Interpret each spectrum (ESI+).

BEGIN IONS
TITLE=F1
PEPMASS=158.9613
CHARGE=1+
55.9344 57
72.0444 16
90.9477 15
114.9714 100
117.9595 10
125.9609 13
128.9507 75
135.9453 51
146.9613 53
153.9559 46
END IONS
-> Reads as inorganic or metal-containing ion. Confidence 0.80. RT = 0.1 min

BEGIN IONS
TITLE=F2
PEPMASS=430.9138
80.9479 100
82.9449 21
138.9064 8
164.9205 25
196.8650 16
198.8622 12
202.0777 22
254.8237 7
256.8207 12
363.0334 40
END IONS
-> Reads as inorganic or metal-containing ion. Confidence 0.80. RT = 0.8 min

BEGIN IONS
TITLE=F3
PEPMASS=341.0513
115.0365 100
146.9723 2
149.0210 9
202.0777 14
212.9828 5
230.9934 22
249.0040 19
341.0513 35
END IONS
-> Tentatively O=S(=O)(O)CC1OC(OCC(O)CO)C(O)C(O)C1O or a related isomer (C9H18O10S, [M+Na]+). Likely class: Glycerolipids. Confidence 0.70. RT = 0.8 min.
Fragment ions: m/z 341.0513 C9H18NaO10S+ precursor; m/z 249.0040 C6H10NaO7S+ loss of C3H8O3; m/z 115.0365 C3H8NaO3+
Candidates for C9H18O10S [M+Na]+, with the chance of each: O=S(=O)(O)CC1OC(OCC(O)CO)C(O)C(O)C1O (70%); O=S(=O)(O)CC1OC(OC(CO)CO)C(O)C(O)C1O (13%); something else (17%)

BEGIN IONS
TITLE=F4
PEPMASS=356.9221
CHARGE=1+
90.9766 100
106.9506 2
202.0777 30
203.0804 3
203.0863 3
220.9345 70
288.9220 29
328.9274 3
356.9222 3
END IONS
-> Reads as inorganic or metal-containing ion. Confidence 0.80. RT = 0.7 min

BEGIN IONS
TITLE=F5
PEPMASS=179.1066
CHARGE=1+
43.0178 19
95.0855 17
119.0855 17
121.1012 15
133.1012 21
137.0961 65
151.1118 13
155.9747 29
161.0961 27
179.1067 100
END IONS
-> Ion C11H15O2+, likely [M+H]+ of C11H14O2; structure open. Likely class: Organooxygen compounds. Confidence 0.80. RT = 0.3 min.
Fragment ions: m/z 179.1067 C11H15O2+ precursor; m/z 161.0961 C11H13O+ loss of H2O; m/z 151.1118 C10H15O+ loss of CO; m/z 133.1012 C10H13+ loss of CH2O2; m/z 119.0855 C9H11+ loss of C2H4O2; m/z 95.0855 C7H11+ loss of C4H4O2; m/z 43.0178 C2H3O+
Candidates for C11H14O2 [M+H]+, with the chance of each: 3-acetyl-2,4,4-trimethylcyclohexa-2,5-dien-1-one, CC(=O)C1=C(C)C(=O)C=CC1(C)C (16%); 2,6-dimethyl-6-(2-oxopropyl)cyclohexa-2,4-dien-1-one, CC(=O)CC1(C)C=CC=C(C)C1=O (10%); 5-acetyl-4,6,6-trimethylcyclohexa-2,4-dien-1-one, CC(=O)C1=C(C)C=CC(=O)C1(C)C (7%); something else (67%)

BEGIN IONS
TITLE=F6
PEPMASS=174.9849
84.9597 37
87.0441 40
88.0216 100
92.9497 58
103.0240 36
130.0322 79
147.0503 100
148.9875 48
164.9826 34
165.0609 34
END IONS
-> Not annotated. RT = 0.7 min

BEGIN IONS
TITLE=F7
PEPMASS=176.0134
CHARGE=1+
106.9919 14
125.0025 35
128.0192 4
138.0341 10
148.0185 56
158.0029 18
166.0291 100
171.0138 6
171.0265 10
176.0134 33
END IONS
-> Precursor loses H2O to 158.0029, CO to 148.0185. RT = 0.7 min

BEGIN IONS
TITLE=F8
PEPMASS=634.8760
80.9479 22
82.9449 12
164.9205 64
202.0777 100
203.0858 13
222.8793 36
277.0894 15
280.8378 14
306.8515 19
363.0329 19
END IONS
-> Not annotated. RT = 0.8 min

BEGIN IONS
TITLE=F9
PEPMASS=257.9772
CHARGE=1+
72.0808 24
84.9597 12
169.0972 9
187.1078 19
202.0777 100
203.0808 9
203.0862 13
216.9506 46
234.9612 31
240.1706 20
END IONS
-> Unassigned. RT = 0.7 min

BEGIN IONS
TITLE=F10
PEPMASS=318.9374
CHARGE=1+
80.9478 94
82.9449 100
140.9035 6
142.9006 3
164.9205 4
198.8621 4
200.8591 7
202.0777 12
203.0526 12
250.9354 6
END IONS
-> Reads as inorganic or metal-containing ion. Confidence 0.80. RT = 0.7 min

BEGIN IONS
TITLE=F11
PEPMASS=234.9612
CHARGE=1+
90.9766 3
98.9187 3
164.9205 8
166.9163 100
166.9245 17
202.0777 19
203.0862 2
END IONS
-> Reads as inorganic or metal-containing ion. Confidence 0.80. RT = 0.7 min

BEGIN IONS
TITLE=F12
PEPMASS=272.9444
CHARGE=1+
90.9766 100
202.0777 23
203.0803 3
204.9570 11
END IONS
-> Reads as inorganic or metal-containing ion. Confidence 0.80. RT = 0.7 min

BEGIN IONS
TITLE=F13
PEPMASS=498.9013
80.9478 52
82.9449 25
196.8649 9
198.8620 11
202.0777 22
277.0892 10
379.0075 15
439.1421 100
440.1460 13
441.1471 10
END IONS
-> Reads as inorganic or metal-containing ion. Confidence 0.80. RT = 0.7 min

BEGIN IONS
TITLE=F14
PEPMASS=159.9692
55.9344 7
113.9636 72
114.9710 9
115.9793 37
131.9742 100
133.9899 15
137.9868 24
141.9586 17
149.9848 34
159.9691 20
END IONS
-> Reads as inorganic or metal-containing ion. Confidence 0.80. RT = 0.4 min

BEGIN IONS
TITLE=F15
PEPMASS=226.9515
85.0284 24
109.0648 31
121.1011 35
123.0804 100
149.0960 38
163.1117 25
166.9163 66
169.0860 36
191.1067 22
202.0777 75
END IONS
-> Unassigned. RT = 0.7 min

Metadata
Acquired on: Orbitrap Exploris 120
Preparation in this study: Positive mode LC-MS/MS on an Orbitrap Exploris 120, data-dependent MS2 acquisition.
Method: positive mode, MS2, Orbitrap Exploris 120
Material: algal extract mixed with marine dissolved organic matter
Title: DOM Interlab LCMS Study - Lab 19
